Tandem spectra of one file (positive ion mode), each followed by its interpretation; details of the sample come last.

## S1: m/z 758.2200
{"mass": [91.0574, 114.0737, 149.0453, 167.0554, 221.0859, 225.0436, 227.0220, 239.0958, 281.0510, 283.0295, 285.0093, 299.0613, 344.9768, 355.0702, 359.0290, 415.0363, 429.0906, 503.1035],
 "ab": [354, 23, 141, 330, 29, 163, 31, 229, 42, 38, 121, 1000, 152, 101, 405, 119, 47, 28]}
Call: Reads as siloxane background ion. Observed at 391 s.

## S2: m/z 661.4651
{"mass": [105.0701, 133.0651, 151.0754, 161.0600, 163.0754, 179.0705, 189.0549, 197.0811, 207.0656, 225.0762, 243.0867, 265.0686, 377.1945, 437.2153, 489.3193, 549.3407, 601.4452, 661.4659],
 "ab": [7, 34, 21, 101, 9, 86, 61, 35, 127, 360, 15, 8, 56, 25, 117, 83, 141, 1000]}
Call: Ion formula probably C37H66NaO8+. This scan alone may not settle the call. Observed at 401 s.
Fragment ions: 661.4659 C37H66NaO8+ (precursor); 601.4452 C35H62NaO6+ (loss of C2H4O2); 549.3407 C29H50NaO8+; 489.3193 C27H46NaO6+; 437.2153 C21H34NaO8+; 377.1945 C19H30NaO6+; 243.0867 C11H15O6+; 225.0762 C11H13O5+; 207.0656 C11H11O4+; 197.0811 C10H13O4+; 189.0549 C11H9O3+; 179.0705 C10H11O3+; 161.0600 C10H9O2+; 151.0754 C9H11O2+; 133.0651 C9H9O+

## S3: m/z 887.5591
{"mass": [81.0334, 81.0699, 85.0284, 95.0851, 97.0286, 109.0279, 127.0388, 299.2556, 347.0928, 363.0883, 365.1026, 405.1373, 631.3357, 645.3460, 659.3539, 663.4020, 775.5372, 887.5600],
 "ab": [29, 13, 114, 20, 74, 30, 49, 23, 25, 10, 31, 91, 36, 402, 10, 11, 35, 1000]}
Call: Fragments with one fitting formula: 127.0388 C6H7O3+, 97.0286 C5H5O2+, 95.0851 C7H11+, 85.0284 C4H5O2+, 81.0334 C5H5O+. Observed at 391 s.

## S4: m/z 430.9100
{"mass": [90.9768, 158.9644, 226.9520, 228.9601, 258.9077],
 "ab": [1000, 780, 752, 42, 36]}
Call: Reads as inorganic or metal-containing ion. Observed at 394 s.

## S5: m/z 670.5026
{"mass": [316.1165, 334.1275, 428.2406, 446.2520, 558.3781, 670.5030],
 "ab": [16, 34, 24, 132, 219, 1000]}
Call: Tentative formulas, best first: C34H73NO9P+ 0.40. Observed at 408 s.

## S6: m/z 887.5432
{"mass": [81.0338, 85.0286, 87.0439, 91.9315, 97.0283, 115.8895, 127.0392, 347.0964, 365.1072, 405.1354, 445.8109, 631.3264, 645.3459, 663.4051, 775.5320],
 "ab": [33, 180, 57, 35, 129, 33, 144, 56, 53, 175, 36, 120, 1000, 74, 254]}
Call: Fragments with one fitting formula: 127.0392 C6H7O3+, 97.0283 C5H5O2+, 87.0439 C4H7O2+, 85.0286 C4H5O2+. Observed at 397 s.

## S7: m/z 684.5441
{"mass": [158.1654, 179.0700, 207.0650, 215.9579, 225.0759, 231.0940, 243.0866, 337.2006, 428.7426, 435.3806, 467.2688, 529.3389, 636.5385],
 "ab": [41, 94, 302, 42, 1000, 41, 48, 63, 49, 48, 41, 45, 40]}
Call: Likely formula C39H70O8 ([M+NH4]+, ion C39H74NO8+). Observed at 403 s.
Fragment ions: 337.2006 C19H29O5+; 243.0866 C11H15O6+; 225.0759 C11H13O5+; 207.0650 C11H11O4+; 179.0700 C10H11O3+

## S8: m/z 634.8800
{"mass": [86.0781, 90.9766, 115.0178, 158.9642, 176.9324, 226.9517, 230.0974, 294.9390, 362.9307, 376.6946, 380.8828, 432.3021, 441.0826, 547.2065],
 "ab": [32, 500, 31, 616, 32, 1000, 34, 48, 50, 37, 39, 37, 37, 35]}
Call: Reads as inorganic or metal-containing ion. Observed at 439 s.

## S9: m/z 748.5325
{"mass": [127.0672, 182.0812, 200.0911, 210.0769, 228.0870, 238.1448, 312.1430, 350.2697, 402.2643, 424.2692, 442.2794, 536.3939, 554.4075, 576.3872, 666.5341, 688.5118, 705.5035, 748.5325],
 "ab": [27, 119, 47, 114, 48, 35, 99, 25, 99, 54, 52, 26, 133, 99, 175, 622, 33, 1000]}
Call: Ion formula probably C41H75NNaO9+. Observed at 404 s.
Fragment ions: 748.5325 C41H75NNaO9+ (precursor); 688.5118 C39H71NNaO7+ (loss of C2H4O2); 576.3872 C31H55NNaO7+; 554.4075 C31H56NO7+; 402.2643 C24H36NO4+; 350.2697 C21H36NO3+; 312.1430 C13H23NNaO6+; 238.1448 C13H20NO3+; 228.0870 C10H14NO5+; 210.0769 C10H12NO4+; 200.0911 C9H14NO4+; 182.0812 C9H12NO3+

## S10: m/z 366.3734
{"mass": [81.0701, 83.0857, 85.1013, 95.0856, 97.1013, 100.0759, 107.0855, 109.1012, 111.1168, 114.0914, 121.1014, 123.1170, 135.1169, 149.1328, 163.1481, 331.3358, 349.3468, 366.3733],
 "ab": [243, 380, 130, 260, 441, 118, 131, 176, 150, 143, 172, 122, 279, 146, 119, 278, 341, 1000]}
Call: Tentatively the lipid FA 24:1 amide (C24H47NO, [M+H]+). Observed at 396 s.
Fragment ions: 366.3733 C24H48NO+ (precursor); 349.3468 C24H45O+ (loss of NH3); 331.3358 C24H43+ (loss of H2O + NH3); 163.1481 C12H19+; 149.1328 C11H17+; 135.1169 C10H15+; 123.1170 C9H15+; 121.1014 C9H13+; 114.0914 C6H12NO+; 111.1168 C8H15+; 109.1012 C8H13+; 107.0855 C8H11+; 100.0759 C5H10NO+; 97.1013 C7H13+; 95.0856 C7H11+; 85.1013 C6H13+; 83.0857 C6H11+; 81.0701 C6H9+

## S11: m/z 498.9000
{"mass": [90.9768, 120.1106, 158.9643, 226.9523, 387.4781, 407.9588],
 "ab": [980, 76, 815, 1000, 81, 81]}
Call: Probably not a sample metabolite as such: salt cluster ion, C7H3O10F6Na6+. Observed at 432 s.

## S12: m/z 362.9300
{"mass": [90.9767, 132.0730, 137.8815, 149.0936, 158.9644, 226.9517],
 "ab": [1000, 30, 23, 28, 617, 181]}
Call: Probably not a sample metabolite as such: salt cluster ion, C2H9O10SNa6+. Observed at 426 s.

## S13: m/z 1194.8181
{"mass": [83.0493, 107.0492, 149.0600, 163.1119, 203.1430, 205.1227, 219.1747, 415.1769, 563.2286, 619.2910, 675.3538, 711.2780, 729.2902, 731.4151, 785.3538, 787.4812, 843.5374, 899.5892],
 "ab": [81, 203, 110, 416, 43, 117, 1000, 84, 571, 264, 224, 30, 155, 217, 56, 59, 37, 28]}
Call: [M+NH4]+ of C73H108O12, probably Antioxidant 1010, CC(C)(C)c1cc(CCC(=O)OCC(COC(=O)CCc2cc(C(C)(C)C)c(O)c(C(C)(C)C)c2)(COC(=O)CCc2cc(C(C)(C)C)c(O)c(C(C)(C)C)c2)COC(=O)CCc2cc(C(C)(C)C)c(O)c(C(C)(C)C)c2)cc(C(C)(C)C)c1O. Observed at 400 s.
Chance of each structure for C73H108O12 [M+NH4]+: Antioxidant 1010, CC(C)(C)c1cc(CCC(=O)OCC(COC(=O)CCc2cc(C(C)(C)C)c(O)c(C(C)(C)C)c2)(COC(=O)CCc2cc(C(C)(C)C)c(O)c(C(C)(C)C)c2)COC(=O)CCc2cc(C(C)(C)C)c(O)c(C(C)(C)C)c2)cc(C(C)(C)C)c1O (0.85); something else (0.15)
Fragment ions: 785.3538 C45H53O12+; 731.4151 C44H59O9+; 729.2902 C41H45O12+; 675.3538 C40H51O9+; 415.1769 C23H27O7+; 219.1747 C15H23O+ from *Cc1cc(C(C)(C)C)c(O)c(C(C)(C)C)c1; 205.1227 C13H17O2+; 203.1430 C14H19O+; 163.1119 C11H15O+; 149.0600 C9H9O2+; 107.0492 C7H7O+ hydroxybenzyl; 83.0493 C5H7O+

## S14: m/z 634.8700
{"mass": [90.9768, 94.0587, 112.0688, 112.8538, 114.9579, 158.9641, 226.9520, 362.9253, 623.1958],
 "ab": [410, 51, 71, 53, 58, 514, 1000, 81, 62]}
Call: Reads as inorganic or metal-containing ion. Observed at 396 s.

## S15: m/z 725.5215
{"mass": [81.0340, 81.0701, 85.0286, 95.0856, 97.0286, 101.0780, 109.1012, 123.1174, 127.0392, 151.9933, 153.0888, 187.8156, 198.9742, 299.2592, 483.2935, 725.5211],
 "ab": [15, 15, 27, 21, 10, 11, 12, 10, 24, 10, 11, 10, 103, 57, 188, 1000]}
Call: Fragments with one fitting formula: 127.0392 C6H7O3+, 123.1174 C9H15+, 109.1012 C8H13+, 97.0286 C5H5O2+, 95.0856 C7H11+, 85.0286 C4H5O2+, 81.0701 C6H9+, 81.0340 C5H5O+. Observed at 415 s.

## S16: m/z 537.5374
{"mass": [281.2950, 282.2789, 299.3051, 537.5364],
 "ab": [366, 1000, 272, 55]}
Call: Likely N-[2-(hexadecanoylamino)ethyl]hexadecanamide, CCCCCCCCCCCCCCCC(=O)NCCNC(=O)CCCCCCCCCCCCCCC or a close isomer (C34H68N2O2, [M+H]+). Likely class: Fatty Acyls. Observed at 427 s.
Chance of each structure for C34H68N2O2 [M+H]+: N-[2-(hexadecanoylamino)ethyl]hexadecanamide, CCCCCCCCCCCCCCCC(=O)NCCNC(=O)CCCCCCCCCCCCCCC (0.73); 2-hexyl-N-[2-(2-hexyldecanoylamino)ethyl]decanamide, CCCCCCCCC(CCCCCC)C(=O)NCCNC(=O)C(CCCCCC)CCCCCCCC (0.04); something else (0.23)
Fragment ions: 537.5364 C34H69N2O2+ (precursor); 299.3051 C18H39N2O+; 282.2789 C18H36NO+; 281.2950 C18H37N2+

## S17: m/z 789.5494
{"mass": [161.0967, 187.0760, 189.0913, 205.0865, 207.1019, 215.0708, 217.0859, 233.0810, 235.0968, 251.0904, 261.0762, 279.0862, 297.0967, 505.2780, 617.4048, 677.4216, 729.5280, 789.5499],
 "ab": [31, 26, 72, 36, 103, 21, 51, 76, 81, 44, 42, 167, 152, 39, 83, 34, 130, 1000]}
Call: Ion formula probably C44H78NaO10+. Observed at 434 s.
Fragment ions: 789.5499 C44H78NaO10+ (precursor); 729.5280 C42H74NaO8+ (loss of C2H4O2); 677.4216 C36H62NaO10+; 617.4048 C34H58NaO8+; 505.2780 C26H42NaO8+; 297.0967 C14H17O7+; 279.0862 C14H15O6+; 261.0762 C14H13O5+; 235.0968 C13H15O4+; 233.0810 C13H13O4+; 217.0859 C13H13O3+; 215.0708 C13H11O3+; 207.1019 C12H15O3+; 205.0865 C12H13O3+; 189.0913 C12H13O2+; 187.0760 C12H11O2+; 161.0967 C11H13O+

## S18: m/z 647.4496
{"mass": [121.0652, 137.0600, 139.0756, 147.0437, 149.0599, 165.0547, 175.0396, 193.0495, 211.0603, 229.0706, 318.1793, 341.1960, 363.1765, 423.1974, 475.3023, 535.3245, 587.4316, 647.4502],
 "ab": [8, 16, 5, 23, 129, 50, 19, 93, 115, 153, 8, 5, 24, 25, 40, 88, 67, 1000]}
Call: Likely formula C36H64O8 ([M+Na]+, ion C36H64NaO8+). Observed at 388 s.
Fragment ions: 647.4502 C36H64NaO8+ (precursor); 587.4316 C36H59O6+ (loss of H5NaO2); 535.3245 C28H48NaO8+; 475.3023 C26H44NaO6+; 229.0706 C10H13O6+; 211.0603 C10H11O5+; 193.0495 C10H9O4+; 175.0396 C10H7O3+; 165.0547 C9H9O3+; 149.0599 C9H9O2+; 147.0437 C9H7O2+; 137.0600 C8H9O2+; 121.0652 C8H9O+

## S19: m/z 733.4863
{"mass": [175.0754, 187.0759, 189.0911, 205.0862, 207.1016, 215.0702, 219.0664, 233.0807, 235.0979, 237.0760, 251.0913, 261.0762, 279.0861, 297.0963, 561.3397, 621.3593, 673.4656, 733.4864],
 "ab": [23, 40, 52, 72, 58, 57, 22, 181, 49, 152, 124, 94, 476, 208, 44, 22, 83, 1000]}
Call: Tentative formulas, best first: C40H70NaO10+ 0.24. Mass differences fit C2H4O2 to 673.4656. Observed at 388 s.

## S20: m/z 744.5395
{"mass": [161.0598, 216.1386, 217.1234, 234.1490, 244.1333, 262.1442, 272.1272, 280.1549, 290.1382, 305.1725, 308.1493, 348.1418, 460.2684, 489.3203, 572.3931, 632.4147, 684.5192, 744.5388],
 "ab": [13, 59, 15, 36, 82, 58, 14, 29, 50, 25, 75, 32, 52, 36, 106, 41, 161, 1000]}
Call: Tentative formulas, best first: C42H75NNaO8+ 0.16. Mass differences fit C2H4O2 to 684.5192. Observed at 394 s.

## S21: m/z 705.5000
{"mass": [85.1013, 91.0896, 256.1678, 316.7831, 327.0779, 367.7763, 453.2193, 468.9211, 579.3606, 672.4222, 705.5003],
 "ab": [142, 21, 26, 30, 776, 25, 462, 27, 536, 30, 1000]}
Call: Ion formula probably C45H70O4P+. Observed at 439 s.
Chance of each structure for C45H69O4P [M+H]+: tris(2-nonylphenyl) phosphate, CCCCCCCCCc1ccccc1OP(=O)(Oc1ccccc1CCCCCCCCC)Oc1ccccc1CCCCCCCCC (0.09); tris[2-(7-methyloctyl)phenyl] phosphate, CC(C)CCCCCCc1ccccc1OP(=O)(Oc1ccccc1CCCCCCC(C)C)Oc1ccccc1CCCCCCC(C)C (0.07); tris(4-nonylphenyl) phosphate, CCCCCCCCCc1ccc(OP(=O)(Oc2ccc(CCCCCCCCC)cc2)Oc2ccc(CCCCCCCCC)cc2)cc1 (0.07); CCCCCCC(C)(C)c1ccc(OP(=O)(Oc2ccc(C(C)(C)CCCCCC)cc2)Oc2ccc(C(C)(C)CCCCCC)cc2)cc1 (in silico) (0.04); something else (0.73)
Fragment ions: 705.5003 C45H70O4P+ (precursor); 579.3606 C36H52O4P+; 453.2193 C27H34O4P+; 327.0779 C18H16O4P+; 85.1013 C6H13+

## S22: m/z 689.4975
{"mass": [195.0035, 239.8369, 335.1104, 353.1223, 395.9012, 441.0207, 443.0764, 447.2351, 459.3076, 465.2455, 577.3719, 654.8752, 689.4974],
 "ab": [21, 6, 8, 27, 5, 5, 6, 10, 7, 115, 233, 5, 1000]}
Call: Tentative formulas, best first: C39H70NaO8+ 0.38. Observed at 438 s.

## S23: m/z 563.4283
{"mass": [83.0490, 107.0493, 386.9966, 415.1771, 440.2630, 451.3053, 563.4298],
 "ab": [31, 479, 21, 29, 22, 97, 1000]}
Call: Ion formula probably C32H60NaO6+. Observed at 404 s.
Chance of each structure for C32H60O6 [M+Na]+: tris(2-ethylhexyl) pentane-1,3,5-tricarboxylate, CCCCC(CC)COC(=O)CCC(CCC(=O)OCC(CC)CCCC)C(=O)OCC(CC)CCCC (0.10); trioctyl pentane-1,1,1-tricarboxylate, CCCCCCCCOC(=O)C(CCCC)(C(=O)OCCCCCCCC)C(=O)OCCCCCCCC (0.03); something else (0.87)
Fragment ions: 563.4298 C32H60NaO6+ (precursor); 451.3053 C24H44NaO6+; 107.0493 C7H7O+; 83.0490 C5H7O+

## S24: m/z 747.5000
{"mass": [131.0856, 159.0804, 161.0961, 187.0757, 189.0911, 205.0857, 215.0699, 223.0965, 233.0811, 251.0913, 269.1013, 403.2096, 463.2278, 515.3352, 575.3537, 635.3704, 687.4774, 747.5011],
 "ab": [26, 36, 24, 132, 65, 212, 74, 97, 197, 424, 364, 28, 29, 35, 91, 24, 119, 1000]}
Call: Mass differences fit C2H4O2 to 687.4774. Fragments with one fitting formula: 131.0856 C10H11+. Observed at 395 s.

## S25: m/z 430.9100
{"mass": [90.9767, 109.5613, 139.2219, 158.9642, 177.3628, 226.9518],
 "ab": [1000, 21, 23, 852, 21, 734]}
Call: Reads as inorganic or metal-containing ion. Observed at 437 s.

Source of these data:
Organism or sample type: Bacillus subtilis
Acquired on: Q Exactive
Material: whole cells
Medium: LB
Data set: Bacilus subtilis fungus interaction II
Tags: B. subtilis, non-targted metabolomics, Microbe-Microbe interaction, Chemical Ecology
